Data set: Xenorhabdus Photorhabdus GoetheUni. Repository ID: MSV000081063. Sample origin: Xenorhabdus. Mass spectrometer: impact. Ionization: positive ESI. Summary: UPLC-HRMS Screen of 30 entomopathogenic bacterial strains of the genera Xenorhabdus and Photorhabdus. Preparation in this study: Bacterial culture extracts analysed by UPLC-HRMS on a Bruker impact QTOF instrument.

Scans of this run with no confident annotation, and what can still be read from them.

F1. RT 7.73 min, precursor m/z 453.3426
453.3463	17
441.8612	11
439.3284	23	C23H43N4O4+ loss of CH2
340.2610	24	C23H34NO+ loss of CH11N3O3
327.2451	19
326.7440	12
326.2441	100
277.2136	9	C18H29O2+ loss of C6H16N4O2
276.7097	21
274.0336	7
251.1749	14	C14H23N2O2+
239.0833	8
227.1738	14	C12H23N2O2+
220.1662	29	C14H22NO+
213.1589	33	C11H21N2O2+
210.1495	10
199.1809	7	C11H23N2O+
196.1334	43	C11H18NO2+
190.0316	12
185.1643	21	C10H21N2O+
151.0821	8
146.1253	9
144.0795	27	C10H10N+
142.0848	28	C7H12NO2+
129.1007	22	C6H13N2O+
128.0675	9
120.0787	12	C8H10N+
114.0894	24	C6H12NO+
-> Best ion formula, uncertain: C24H45N4O4+. The call may need more than this one scan. Confidence 0.59.
Structure candidates for C24H44N4O4 [M+H]+, most likely first: O=C1CCCCC(=O)NCCCCCCNC(=O)CCCCC(=O)NCCCCCCN1, p=20%; something else, p=80%

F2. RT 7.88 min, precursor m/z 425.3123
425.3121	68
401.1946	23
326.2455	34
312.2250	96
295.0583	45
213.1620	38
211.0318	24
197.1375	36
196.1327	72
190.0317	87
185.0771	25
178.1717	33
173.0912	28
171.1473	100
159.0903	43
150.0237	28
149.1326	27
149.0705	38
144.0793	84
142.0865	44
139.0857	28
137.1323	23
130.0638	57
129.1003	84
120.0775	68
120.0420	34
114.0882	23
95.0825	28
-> Fragments with one fitting formula: 149.1326 C11H17+, 142.0865 C7H12NO2+, 137.1323 C10H17+.

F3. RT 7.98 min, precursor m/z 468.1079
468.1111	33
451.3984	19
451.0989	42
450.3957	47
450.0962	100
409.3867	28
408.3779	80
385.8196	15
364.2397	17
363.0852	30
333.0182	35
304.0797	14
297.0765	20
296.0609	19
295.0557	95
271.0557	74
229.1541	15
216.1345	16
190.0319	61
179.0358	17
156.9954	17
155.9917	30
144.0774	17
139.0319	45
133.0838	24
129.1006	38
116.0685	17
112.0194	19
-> Mass differences fit H2O to 450.0962. Fragments with one fitting formula: 116.0685 C5H10NO2+.

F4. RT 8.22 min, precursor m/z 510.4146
510.4141	100	C30H56NO5+ precursor
495.4241	10
494.4192	29
476.3842	9
475.3773	40	C30H51O4+ loss of H2O + NH3
460.3848	5
459.3841	13
457.3658	10	C30H49O3+ loss of 2 H2O + NH3
441.3722	8
423.3618	5
223.1335	4
207.1369	7	C13H19O2+
177.1117	6
161.1322	6	C12H17+
147.1156	24	C11H15+
146.0924	6
135.1147	7	C10H15+
133.0843	21
131.0868	8
124.0791	9
123.1157	8	C9H15+
121.0993	6	C9H13+
109.0993	7	C8H13+
109.0736	7
107.0836	7	C8H11+
102.0659	10
97.0991	5	C7H13+
95.0839	11	C7H11+
-> Best ion formula, uncertain: C30H56NO5+. Confidence 0.65.

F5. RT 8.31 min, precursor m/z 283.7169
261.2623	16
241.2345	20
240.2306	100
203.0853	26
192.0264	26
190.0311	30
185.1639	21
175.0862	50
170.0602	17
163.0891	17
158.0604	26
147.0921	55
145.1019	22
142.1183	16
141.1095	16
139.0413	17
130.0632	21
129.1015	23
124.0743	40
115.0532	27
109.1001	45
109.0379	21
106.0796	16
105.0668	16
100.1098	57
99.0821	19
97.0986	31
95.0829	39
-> Unassigned.

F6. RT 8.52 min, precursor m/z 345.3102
345.3100	49	C19H41N2O3+ precursor
328.3034	5
327.2986	43	C19H39N2O2+ loss of H2O
310.2940	7
310.2719	7	C19H36NO2+ loss of H2O + NH3
309.2900	37	C19H37N2O+ loss of 2 H2O
301.3290	2
284.2960	3
281.2944	4	C18H37N2+ loss of CH2O2 + H2O
266.2831	3
257.2649	5
256.2624	11	C16H34NO+ loss of C3H7NO2
253.2722	3
252.2676	10	C17H34N+ loss of C2H7NO3
240.2676	11	C16H34N+ loss of C3H7NO3
239.2558	17
238.2529	100	C16H32N+ loss of C3H9NO3
226.2513	19	C15H32N+ loss of C4H9NO3
226.1425	2
198.1487	17
144.0792	6
131.0827	3
114.0906	4
102.0529	14	C4H8NO2+
101.0681	5
98.0950	5	C6H12N+
97.0988	3
95.0829	4
-> Ion C19H41N2O3+, likely [M+H]+ of C19H40N2O3; structure open. Confidence 0.75.

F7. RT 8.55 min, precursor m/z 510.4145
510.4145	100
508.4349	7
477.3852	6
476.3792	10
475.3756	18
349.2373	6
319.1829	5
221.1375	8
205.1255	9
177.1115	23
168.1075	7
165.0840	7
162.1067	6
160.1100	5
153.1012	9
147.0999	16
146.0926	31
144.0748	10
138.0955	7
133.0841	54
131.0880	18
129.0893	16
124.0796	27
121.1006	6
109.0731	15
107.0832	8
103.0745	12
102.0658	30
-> Mass differences fit H2O + NH3 to 475.3756. Fragments with one fitting formula: 121.1006 C9H13+.

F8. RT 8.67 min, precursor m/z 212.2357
212.2361	100	C14H30N+ precursor
193.0760	3
192.8714	2
171.1044	2
170.0950	3
169.0759	4
155.1513	2
144.0823	2
141.0212	2
140.0477	2
138.1262	2
137.0000	2
132.0405	4
130.0609	1
128.9611	2
123.1140	2
119.0865	2
114.0899	1
112.9686	2
111.1136	3
111.0514	2
105.0695	3
105.0305	4
98.0576	2
98.0228	2
97.0997	23	C7H13+ loss of C7H17N
95.0843	3	C7H11+ loss of C7H19N
95.0216	2
-> Best ion formula, uncertain: C14H30N+. Confidence 0.60.

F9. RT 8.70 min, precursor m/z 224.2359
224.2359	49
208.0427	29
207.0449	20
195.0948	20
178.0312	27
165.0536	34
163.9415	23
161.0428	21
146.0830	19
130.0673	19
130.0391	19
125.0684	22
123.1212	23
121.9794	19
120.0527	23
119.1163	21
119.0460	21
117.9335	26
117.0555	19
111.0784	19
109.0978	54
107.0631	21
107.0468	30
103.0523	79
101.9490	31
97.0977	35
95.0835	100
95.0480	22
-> Best ion formula, uncertain: C15H30N+. Much of the strong signal is not assigned to this ion.

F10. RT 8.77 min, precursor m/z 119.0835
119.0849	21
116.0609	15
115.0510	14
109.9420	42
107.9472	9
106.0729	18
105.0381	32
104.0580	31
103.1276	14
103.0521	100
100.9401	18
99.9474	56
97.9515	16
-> Best ion formula, uncertain: C9H11+. Much of the strong signal is not assigned to this ion.

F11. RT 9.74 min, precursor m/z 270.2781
253.2710	20
252.2682	100	C17H34N+ loss of H2O
252.2337	5
234.2213	2
124.1125	2
123.1155	6	C9H15+ loss of C8H21NO
111.1142	2
109.0996	17	C8H13+ loss of C9H23NO
98.9830	5
98.0943	4
97.0991	12	C7H13+ loss of C10H23NO
96.0870	3
95.0835	57	C7H11+ loss of C10H25NO
-> Best ion formula, uncertain: C17H36NO+. A better scan would help confirm this. Confidence 0.80.

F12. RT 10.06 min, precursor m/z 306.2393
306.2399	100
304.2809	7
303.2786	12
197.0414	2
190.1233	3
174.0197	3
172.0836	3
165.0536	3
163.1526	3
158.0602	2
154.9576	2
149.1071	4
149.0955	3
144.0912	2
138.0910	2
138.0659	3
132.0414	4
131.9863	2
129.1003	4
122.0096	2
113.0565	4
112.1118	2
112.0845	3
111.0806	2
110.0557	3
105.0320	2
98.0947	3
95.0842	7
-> Fragments with one fitting formula: 112.1118 C7H14N+, 98.0947 C6H12N+.

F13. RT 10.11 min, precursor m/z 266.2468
266.2477	14	C17H32NO+ precursor
252.2319	8	C16H30NO+ loss of CH2
249.2207	7	C17H29O+ loss of NH3
235.2003	10
234.2220	17	C16H28N+ loss of CH4O
231.1951	8
230.1901	21
225.2399	20
224.2636	7
224.2369	100	C15H30N+ loss of C2H2O
190.0306	7
144.0792	8
142.1566	8	C9H20N+ loss of C8H12O
137.1289	9
124.1114	21	C8H14N+ loss of C9H18O
122.0596	8
122.0183	8
121.0992	9	C9H13+ loss of C8H19NO
121.0097	7
112.0750	7	C6H10NO+ loss of C11H22
109.0992	60	C8H13+ loss of C9H19NO
100.1106	9	C6H14N+ loss of C11H18O
100.0730	10	C5H10NO+ loss of C12H22
98.0936	9
97.1002	7	C7H13+ loss of C10H19NO
96.0673	12
95.0840	100	C7H11+ loss of C10H21NO
95.0475	8	C6H7O+ loss of C11H25N
-> Best ion formula, uncertain: C17H32NO+. Confidence 0.66.

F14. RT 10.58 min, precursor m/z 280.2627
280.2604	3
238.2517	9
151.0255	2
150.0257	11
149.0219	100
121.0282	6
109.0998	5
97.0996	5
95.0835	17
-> Best ion formula, uncertain: C18H34NO+. A better scan would help confirm this. Much of the strong signal is not assigned to this ion.

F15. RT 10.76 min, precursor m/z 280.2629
280.2593	40	C18H34NO+ precursor
268.2595	10
256.8890	10
254.0800	10
240.2677	24
239.2570	24
238.2523	53	C16H32N+ loss of C2H2O
209.0546	12
202.8691	9
201.0454	56
196.2058	15	C13H26N+ loss of C5H8O
192.9786	10
190.8724	11
177.9135	11
154.1573	11	C10H20N+ loss of C8H14O
150.0260	16
149.1284	10
149.0229	86
133.0635	11
129.1004	10
126.1251	17	C8H16N+ loss of C10H18O
110.1054	18
109.1001	100	C8H13+ loss of C10H21NO
107.9670	10
107.0845	13	C8H11+ loss of C10H23NO
97.0989	25	C7H13+ loss of C11H21NO
96.0872	15
95.0835	70	C7H11+ loss of C11H23NO
-> Best ion formula, uncertain: C18H34NO+. Confidence 0.69.

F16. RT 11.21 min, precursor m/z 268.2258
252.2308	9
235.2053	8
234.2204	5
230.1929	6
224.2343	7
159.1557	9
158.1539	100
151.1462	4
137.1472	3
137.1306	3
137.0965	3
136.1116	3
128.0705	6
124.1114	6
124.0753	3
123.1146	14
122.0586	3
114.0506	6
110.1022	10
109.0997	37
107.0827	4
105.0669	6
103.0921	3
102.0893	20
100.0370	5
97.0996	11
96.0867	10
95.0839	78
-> Candidate ion formulas, none certain: C16H30NO2+, score 0.73. If C16H30NO2+: peaks explained: 224.2343 C15H30N+, 158.1539 C9H20NO+, 128.0705 C6H10NO2+, 124.1114 C8H14N+, 123.1146 C9H15+, 109.0997 C8H13+, 107.0827 C8H11+, 102.0893 C5H12NO+, 100.0370 C4H6NO2+, 97.0996 C7H13+, 95.0839 C7H11+.

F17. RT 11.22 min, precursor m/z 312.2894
294.2782	11	C19H36NO+ loss of H2O
253.2716	20
252.2682	100	C17H34N+ loss of C2H4O2
137.1297	2
123.1152	5	C9H15+ loss of C10H23NO2
109.0995	18	C8H13+
97.0996	9	C7H13+
95.0837	33	C7H11+
-> Best ion formula, uncertain: C19H38NO2+. A better scan would help confirm this. Confidence 0.71.

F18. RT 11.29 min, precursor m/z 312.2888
295.2818	3
294.2788	15	C19H36NO+ loss of H2O
254.2764	3
253.2711	20
252.2679	100	C17H34N+ loss of C2H4O2
137.1316	3
123.1155	4
109.0994	14	C8H13+
97.0996	8	C7H13+
95.0839	28	C7H11+
-> Best ion formula, uncertain: C19H38NO2+. A better scan would help confirm this. Confidence 0.72.

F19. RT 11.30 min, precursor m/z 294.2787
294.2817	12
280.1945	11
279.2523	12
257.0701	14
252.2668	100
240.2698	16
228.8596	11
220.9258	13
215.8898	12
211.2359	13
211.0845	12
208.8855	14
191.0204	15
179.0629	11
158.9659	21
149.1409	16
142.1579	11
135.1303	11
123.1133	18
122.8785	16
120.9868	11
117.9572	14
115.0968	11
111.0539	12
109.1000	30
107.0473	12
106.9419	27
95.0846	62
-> Best ion formula, uncertain: C19H36NO+.
